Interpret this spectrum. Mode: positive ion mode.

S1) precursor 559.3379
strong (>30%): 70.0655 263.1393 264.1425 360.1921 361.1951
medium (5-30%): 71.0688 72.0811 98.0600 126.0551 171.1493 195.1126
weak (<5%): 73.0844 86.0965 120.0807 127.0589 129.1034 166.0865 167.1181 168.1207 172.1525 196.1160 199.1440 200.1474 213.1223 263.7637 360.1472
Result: By mass alone: 171.1493 C9H19N2O+, 126.0551 C6H8NO2+, 98.0600 C5H8NO+, 72.0811 C4H10N+, 70.0655 C4H8N+. Often a marker: 70.0655 (proline immonium); isomers are possible. No formula scored well. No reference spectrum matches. Retention time: 296 s.

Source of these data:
MS platform: Q Exactive
Preparation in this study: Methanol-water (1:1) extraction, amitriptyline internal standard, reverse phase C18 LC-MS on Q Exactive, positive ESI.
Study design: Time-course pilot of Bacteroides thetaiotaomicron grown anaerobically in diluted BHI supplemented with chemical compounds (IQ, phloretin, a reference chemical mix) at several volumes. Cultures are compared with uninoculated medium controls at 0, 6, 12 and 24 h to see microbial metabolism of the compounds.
Run details: run type: medium control; setting: anaerobic; medium: diluted BHI; treatment: none (BHI only); method: C18 reverse phase, positive ESI, Q Exactive; extract: methanol-water (1:1); time: 12 h
Data set: Bacteroides thetaiotaomicron
